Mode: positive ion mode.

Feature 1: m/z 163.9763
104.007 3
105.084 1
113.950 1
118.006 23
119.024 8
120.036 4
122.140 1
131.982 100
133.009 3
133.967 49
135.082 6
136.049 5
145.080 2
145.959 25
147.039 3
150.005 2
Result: Likely inorganic or metal-containing ion. This scan alone may not settle the call. Confidence 0.78. Retention time: 5.7 min.

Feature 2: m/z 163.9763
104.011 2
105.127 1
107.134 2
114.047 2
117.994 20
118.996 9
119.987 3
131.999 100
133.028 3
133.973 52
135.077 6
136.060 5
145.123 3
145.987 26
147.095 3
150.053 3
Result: Likely inorganic or metal-containing ion. This scan alone may not settle the call. Confidence 0.77. Retention time: 5.8 min.

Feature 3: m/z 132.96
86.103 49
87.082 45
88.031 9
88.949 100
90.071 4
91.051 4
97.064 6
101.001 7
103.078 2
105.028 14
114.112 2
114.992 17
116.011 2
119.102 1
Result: Likely inorganic or metal-containing ion. This scan alone may not settle the call. Confidence 0.78. Retention time: 5.7 min.

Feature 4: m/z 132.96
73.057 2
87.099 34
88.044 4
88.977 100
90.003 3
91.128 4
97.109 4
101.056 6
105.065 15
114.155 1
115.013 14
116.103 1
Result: Likely inorganic or metal-containing ion. This scan alone may not settle the call. Confidence 0.78. Retention time: 5.8 min.

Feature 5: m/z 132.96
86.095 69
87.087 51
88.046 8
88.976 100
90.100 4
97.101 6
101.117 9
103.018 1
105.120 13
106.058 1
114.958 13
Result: Likely inorganic or metal-containing ion. This scan alone may not settle the call. Confidence 0.78. Retention time: 5.6 min.

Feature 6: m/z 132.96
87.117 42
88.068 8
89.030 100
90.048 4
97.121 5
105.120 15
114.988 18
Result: Likely inorganic or metal-containing ion. This scan alone may not settle the call. Confidence 0.78. Retention time: 5.7 min.

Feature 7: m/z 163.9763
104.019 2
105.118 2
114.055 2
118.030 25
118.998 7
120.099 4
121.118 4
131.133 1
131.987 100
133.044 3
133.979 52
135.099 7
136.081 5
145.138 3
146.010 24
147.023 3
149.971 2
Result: Likely inorganic or metal-containing ion. This scan alone may not settle the call. Confidence 0.77. Retention time: 5.8 min.

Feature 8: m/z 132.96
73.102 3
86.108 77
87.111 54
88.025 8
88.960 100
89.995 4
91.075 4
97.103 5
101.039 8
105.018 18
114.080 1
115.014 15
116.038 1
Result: Likely inorganic or metal-containing ion. This scan alone may not settle the call. Confidence 0.78. Retention time: 5.6 min.

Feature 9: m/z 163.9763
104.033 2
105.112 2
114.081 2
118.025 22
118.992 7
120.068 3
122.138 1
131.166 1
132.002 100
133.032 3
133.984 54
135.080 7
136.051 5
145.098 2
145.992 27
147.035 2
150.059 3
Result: Likely inorganic or metal-containing ion. This scan alone may not settle the call. Confidence 0.77. Retention time: 5.7 min.

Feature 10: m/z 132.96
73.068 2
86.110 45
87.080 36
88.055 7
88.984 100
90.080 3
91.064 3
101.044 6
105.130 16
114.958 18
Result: Likely inorganic or metal-containing ion. This scan alone may not settle the call. Confidence 0.78. Retention time: 5.7 min.

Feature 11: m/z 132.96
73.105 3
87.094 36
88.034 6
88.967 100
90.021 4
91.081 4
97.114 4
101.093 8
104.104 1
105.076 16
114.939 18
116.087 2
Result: Likely inorganic or metal-containing ion. This scan alone may not settle the call. Confidence 0.78. Retention time: 5.8 min.

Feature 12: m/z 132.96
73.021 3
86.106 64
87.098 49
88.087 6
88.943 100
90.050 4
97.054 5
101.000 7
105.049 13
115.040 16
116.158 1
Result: Likely inorganic or metal-containing ion. This scan alone may not settle the call. Confidence 0.78. Retention time: 5.6 min.

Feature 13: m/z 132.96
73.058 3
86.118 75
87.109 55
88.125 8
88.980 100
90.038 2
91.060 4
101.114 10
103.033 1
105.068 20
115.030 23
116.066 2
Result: Likely inorganic or metal-containing ion. This scan alone may not settle the call. Confidence 0.78. Retention time: 5.6 min.

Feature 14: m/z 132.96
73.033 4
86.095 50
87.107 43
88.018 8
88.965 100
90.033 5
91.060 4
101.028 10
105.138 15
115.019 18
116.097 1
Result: Likely inorganic or metal-containing ion. This scan alone may not settle the call. Confidence 0.78. Retention time: 5.7 min.

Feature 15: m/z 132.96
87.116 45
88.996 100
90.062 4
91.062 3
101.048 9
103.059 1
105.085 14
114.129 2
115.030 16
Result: Likely inorganic or metal-containing ion. This scan alone may not settle the call. Confidence 0.51. Retention time: 5.6 min.

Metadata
Species: Homo sapiens
Acquired on: LTQ Orbitrap Velos (Thermo Scientific)
Material: maternal plasma
Project: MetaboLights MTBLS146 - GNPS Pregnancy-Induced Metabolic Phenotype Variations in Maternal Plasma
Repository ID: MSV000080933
